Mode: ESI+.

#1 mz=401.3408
57.0702:4 C4H9+
69.0701:5 C5H9+
81.0700:19 C6H9+
83.0856:6 C6H11+
95.0853:19 C7H11+
97.1010:4 C7H13+
107.0855:6 C8H11+
109.1011:9 C8H13+
123.1165:4 C9H15+
135.1166:5 C10H15+
145.1007:4 C11H13+
147.1165:5 C11H15+
157.1012:5 C12H13+
159.1168:4 C12H15+
175.1113:7 C12H15O+
365.3199:6 C27H41+ loss of 2 H2O
383.3301:13 C27H43O+ loss of H2O
401.3409:100 C27H45O2+ precursor
ID: [M+H]+ of C27H44O2; probably 7-Oxocholesterol, CC(C)CCCC(C)C1CCC2C3C(=O)C=C4CC(O)CCC4(C)C3CCC12C or a near isomer. Class: Steroids and steroid derivatives. It comes off at 8.8 min.
Ranked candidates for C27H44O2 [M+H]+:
  7-Oxocholesterol, CC(C)CCCC(C)C1CCC2C3C(=O)C=C4CC(O)CCC4(C)C3CCC12C 0.35
  CC(C)CCCC(C)C1CCC2C3C(=O)C4OC45CCCCC5(C)C3CCC12C 0.06
  CC(C)CCCC(C)C1CCC2C3C(C=O)=C4CC(O)CCC4(C)C3CCC12C 0.04
  CC(C)CCCC(C)C1CCC2C3C(=O)C=C4CCCC(O)C4(C)C3CCC12C 0.04
  CC(C)CCCC(C)C1CCC2C3=C(CCC21C)C1(C)CCC(O)CC1C(=O)C3 (in silico) 0.03
  other 0.48

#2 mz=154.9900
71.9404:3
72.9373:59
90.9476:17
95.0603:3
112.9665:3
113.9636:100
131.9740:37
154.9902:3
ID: Likely inorganic or metal-containing ion. It comes off at 8.6 min.

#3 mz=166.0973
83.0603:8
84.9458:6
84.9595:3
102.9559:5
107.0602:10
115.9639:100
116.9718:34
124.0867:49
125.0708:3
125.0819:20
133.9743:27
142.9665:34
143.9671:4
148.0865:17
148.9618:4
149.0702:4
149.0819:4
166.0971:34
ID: Ion formula probably C8H12N3O+. A better scan would help confirm this. Much of the strong signal is not assigned to this ion. It comes off at 8.8 min.

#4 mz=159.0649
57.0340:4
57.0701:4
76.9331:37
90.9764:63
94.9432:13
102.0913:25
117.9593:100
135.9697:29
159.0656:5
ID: Likely inorganic or metal-containing ion. It comes off at 8.9 min.

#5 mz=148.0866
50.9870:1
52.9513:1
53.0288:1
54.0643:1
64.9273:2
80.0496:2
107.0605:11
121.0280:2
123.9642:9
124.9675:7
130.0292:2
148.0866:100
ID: Ion formula probably C8H10N3+. It comes off at 8.7 min.

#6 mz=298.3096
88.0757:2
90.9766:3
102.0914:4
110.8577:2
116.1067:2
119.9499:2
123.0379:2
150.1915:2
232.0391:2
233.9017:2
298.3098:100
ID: Ion C19H40NO+, likely [M+H]+ of C19H39NO; structure open. It comes off at 8.6 min.

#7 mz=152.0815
67.0292:4 C3H3N2+ loss of C4H7NO
70.0291:4 C3H4NO+ loss of C4H6N2
70.9419:6
83.0603:5 C4H7N2+ loss of C3H3NO
88.0043:19
97.0095:5
109.0761:4 C6H9N2+ loss of HNCO
110.0710:37 C5H8N3+ loss of C2H2O
111.0555:4 C5H7N2O+ loss of C2H3N
111.0663:18
111.0915:6
111.9681:16
124.0867:19 C6H10N3+ loss of CO
125.0821:4
134.0713:15 C7H8N3+ loss of H2O
134.0963:4
135.0661:4
152.0814:100 C7H10N3O+ precursor
ID: Ion formula C7H10N3O+; adduct and structure open. A better scan would help confirm this. It comes off at 8.8 min.

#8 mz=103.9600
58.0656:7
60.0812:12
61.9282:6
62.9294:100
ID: Likely inorganic or metal-containing ion. A better scan would help confirm this. It comes off at 8.4 min.

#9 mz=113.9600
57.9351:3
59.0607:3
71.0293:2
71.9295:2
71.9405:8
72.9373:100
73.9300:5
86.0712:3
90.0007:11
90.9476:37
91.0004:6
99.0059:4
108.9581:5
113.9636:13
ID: Likely inorganic or metal-containing ion. It comes off at 8.5 min.

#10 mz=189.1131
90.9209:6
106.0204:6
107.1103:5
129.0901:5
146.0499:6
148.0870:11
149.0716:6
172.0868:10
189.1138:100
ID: Ion formula probably C10H13N4+. It comes off at 8.7 min.

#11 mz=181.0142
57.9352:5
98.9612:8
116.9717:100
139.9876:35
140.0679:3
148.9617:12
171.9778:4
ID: Likely inorganic or metal-containing ion. It comes off at 8.4 min.

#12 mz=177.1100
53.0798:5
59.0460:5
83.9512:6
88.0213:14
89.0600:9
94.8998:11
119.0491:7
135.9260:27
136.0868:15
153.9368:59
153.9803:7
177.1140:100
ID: No formula scored well. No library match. It comes off at 8.7 min.

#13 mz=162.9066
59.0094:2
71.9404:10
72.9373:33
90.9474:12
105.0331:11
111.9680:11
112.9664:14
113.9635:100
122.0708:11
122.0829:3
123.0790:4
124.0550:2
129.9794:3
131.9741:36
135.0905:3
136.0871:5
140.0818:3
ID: Likely inorganic or metal-containing ion. It comes off at 8.8 min.

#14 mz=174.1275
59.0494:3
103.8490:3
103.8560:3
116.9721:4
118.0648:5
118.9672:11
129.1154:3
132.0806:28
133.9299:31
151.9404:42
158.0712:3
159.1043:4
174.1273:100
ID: Ion formula C12H16N+; adduct and structure open. A better scan would help confirm this. It comes off at 8.5 min.

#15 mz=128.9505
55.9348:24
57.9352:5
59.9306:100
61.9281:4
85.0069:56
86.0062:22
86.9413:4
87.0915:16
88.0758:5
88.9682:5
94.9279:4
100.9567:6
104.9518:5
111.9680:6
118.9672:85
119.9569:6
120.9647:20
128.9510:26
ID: Likely inorganic or metal-containing ion. It comes off at 8.5 min.

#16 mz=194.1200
58.0655:19 C3H8N+ loss of C8H8O2
107.0490:2
135.0438:62 C8H7O2+ loss of C3H9N
135.0915:2
148.9770:4
194.1171:100 C11H16NO2+ precursor
ID: Ion C11H16NO2+, likely [M+H]+ of C11H15NO2; structure open. It comes off at 8.8 min.
Ranked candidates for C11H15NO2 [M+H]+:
  Butyl 4-aminobenzoate, CCCCOC(=O)c1ccc(N)cc1 0.36
  pentyl pyridine-4-carboxylate, CCCCCOC(=O)c1ccncc1 0.04
  other 0.60

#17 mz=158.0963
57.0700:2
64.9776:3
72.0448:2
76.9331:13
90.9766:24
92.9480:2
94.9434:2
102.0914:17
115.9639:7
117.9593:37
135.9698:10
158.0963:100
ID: Likely inorganic or metal-containing ion. A better scan would help confirm this. It comes off at 8.9 min.

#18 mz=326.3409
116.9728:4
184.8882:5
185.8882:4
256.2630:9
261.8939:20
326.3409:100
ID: Ion formula probably C21H44NO+. A better scan would help confirm this. It comes off at 8.8 min.

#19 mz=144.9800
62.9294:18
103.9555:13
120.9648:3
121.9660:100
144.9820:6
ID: Likely inorganic or metal-containing ion. A better scan would help confirm this. It comes off at 8.7 min.

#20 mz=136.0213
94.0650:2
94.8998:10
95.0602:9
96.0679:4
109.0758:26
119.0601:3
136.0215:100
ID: No formula scored well. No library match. It comes off at 8.7 min.

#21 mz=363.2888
55.0713:5
90.9767:10
95.0854:9 C7H11+
123.0803:33 C8H11O+
179.1429:49 C12H19O+ loss of C11H20O2
204.2200:6
333.9485:6
363.2893:100 C23H39O3+ precursor
ID: [M+H]+ of C23H38O3; a weak lead is methyl 11-(3,4-dimethyl-5-pentylfuran-2-yl)undec-10-enoate, CCCCCc1oc(C=CCCCCCCCCC(=O)OC)c(C)c1C or something close to it. Class: Fatty Acyls. A better scan would help confirm this. It comes off at 8.9 min.
Ranked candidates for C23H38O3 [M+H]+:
  methyl 11-(3,4-dimethyl-5-pentylfuran-2-yl)undec-10-enoate, CCCCCc1oc(C=CCCCCCCCCC(=O)OC)c(C)c1C 0.52
  other 0.48

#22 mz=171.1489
55.0546:3
57.0703:8 C4H9+ loss of C5H10N2O
72.0446:63 C3H6NO+ loss of C6H13N
83.0856:16 C6H11+ loss of C3H8N2O
89.0709:85 C3H9N2O+ loss of C6H10
93.0573:2
116.9717:18
130.9667:2
139.9876:3
148.9767:4
171.1491:100 C9H19N2O+ precursor
ID: Tentatively 3-Cyclohexyl-1,1-dimethylurea, CN(C)C(=O)NC1CCCCC1 (C9H18N2O, [M+H]+). It comes off at 8.5 min.
Ranked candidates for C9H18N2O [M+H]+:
  3-Cyclohexyl-1,1-dimethylurea, CN(C)C(=O)NC1CCCCC1 0.58
  other 0.42

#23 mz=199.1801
71.0841:2
74.0966:100 C4H12N+ loss of C7H11NO
75.1002:3
83.0855:4
90.9766:3
91.0541:14 C7H7+ loss of C4H16N2O
92.0462:3
92.0575:3
93.9935:3
100.0756:29 C5H10NO+ loss of C6H13N
100.9674:2
102.1418:2
117.9590:15
135.9696:3
155.8453:3
167.9536:3
199.1799:41 C11H23N2O+ precursor
ID: Ion C11H23N2O+, likely [M+H]+ of C11H22N2O; structure open. Class: Organic carbonic acids and derivatives. A better scan would help confirm this. It comes off at 8.8 min.
Ranked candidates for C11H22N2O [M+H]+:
  3-cyclohexyl-1,1-diethylurea, CCN(CC)C(=O)NC1CCCCC1 0.31
  other 0.69

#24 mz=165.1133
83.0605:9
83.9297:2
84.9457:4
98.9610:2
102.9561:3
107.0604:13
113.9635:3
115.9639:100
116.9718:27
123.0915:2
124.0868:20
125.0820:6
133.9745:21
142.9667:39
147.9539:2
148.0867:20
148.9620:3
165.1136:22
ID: Ion formula C8H13N4+; adduct and structure open. A better scan would help confirm this. Much of the strong signal is not assigned to this ion. It comes off at 8.4 min.

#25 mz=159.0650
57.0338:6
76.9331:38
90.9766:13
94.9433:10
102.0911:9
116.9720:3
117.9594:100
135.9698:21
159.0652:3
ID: Likely inorganic or metal-containing ion. It comes off at 8.4 min.

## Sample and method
Species: Mus musculus
Mass spectrometer: Q Exactive
Preparation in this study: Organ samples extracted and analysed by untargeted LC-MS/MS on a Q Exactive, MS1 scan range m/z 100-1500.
Sample metadata: sex: female; material: blood
Project: ABX 3D Mouse Plates 22-28
